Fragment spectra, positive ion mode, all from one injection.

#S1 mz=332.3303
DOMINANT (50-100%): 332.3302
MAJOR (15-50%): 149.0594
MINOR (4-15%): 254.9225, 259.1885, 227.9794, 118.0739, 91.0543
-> Tentative composition C23H42N+. This spectrum alone may not be enough to confirm it.

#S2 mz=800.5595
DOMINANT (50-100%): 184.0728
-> Tentative composition C45H80NNaO7P+. This ion alone may not settle the call.

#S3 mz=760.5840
DOMINANT (50-100%): 184.0727 [C5H15NO4P+]
MINOR (4-15%): 760.5817 [precursor]
-> Ion C42H83NO8P+, likely [M+H]+ of C42H82NO8P; structure open. A better scan would help confirm this.

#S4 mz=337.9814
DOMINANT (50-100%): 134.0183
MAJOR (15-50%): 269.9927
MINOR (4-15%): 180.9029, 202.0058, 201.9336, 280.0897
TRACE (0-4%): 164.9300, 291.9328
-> Ranked ion formulas (unconfirmed): C13H9ClN3O2S2+ 0.21. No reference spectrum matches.

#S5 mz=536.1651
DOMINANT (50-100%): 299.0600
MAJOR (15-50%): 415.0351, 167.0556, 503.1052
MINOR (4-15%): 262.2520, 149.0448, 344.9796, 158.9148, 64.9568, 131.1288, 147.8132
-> Likely siloxane background ion.

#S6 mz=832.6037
DOMINANT (50-100%): 184.0723 [C5H15NO4P+], 647.5862
MAJOR (15-50%): 598.0681, 428.9846, 548.0486, 817.8856, 170.7955
-> Ion C45H87NO10P+, likely [M+H]+ of C45H86NO10P; structure open.

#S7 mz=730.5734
DOMINANT (50-100%): 184.0727 [C5H15NO4P+]
MINOR (4-15%): 589.5167 [C38H69O4+], 730.5716 [precursor]
-> Tentative composition C41H81NO7P+.

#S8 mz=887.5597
DOMINANT (50-100%): 283.0182 [C6H13NaO9P+]
MAJOR (15-50%): 887.5539 [precursor]
MINOR (4-15%): 457.9536, 575.2339, 230.2547, 208.1908
-> Tentative composition C45H85NaO13P+.

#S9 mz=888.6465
DOMINANT (50-100%): 184.0734 [C5H15NO4P+]
MAJOR (15-50%): 833.6511
MINOR (4-15%): 109.9124, 652.4112
-> Ion C52H91NO8P+, likely [M+H]+ of C52H90NO8P; structure open.

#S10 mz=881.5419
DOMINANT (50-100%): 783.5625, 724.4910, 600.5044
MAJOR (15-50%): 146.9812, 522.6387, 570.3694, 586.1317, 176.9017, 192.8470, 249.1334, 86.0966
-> Losses from the precursor: H3PO4 to 783.5625. No confident formula. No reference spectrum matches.

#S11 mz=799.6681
DOMINANT (50-100%): 184.0728 [C5H15NO4P+]
-> Ion C46H92N2O6P+, likely [M+H]+ of C46H91N2O6P; structure open.

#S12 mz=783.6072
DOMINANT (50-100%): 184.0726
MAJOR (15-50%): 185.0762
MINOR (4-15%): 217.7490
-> Tentative composition C45H85NO7P+.

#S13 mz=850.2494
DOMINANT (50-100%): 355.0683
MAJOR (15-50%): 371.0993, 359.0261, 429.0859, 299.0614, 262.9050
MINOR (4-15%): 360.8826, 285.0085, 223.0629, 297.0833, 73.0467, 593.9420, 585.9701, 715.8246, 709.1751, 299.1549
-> Likely siloxane background ion.

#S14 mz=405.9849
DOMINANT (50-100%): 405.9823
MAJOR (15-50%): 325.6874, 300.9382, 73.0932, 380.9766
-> Likely inorganic or metal-containing ion.

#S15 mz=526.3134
DOMINANT (50-100%): 341.3032 [C21H41O3+]
MAJOR (15-50%): 88.0390 [C3H6NO2+], 421.2697 [C21H42O6P+], 106.0494 [C3H8NO3+]
MINOR (4-15%): 195.2444, 311.2168, 467.1758, 142.9236, 198.0523 [C5H13NO5P+], 180.0440, 155.8773, 52.0126, 55.9888, 53.0544
-> Probably LPS 18:0, C24H48NO9P, as [M+H]+.

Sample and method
Organism or sample type: Homo sapiens
MS platform: Thermo Q Exactive Orbitrap
This injection: strain: CWR22res; extract: butanol-methanol 1:1; material: prostate cancer cells; genotype: empty vector control; chromatography: Reversed phase; Acquity CSH C18 (100 x 2.1mm, 1.7um); condition: CWR22res_EV
Title: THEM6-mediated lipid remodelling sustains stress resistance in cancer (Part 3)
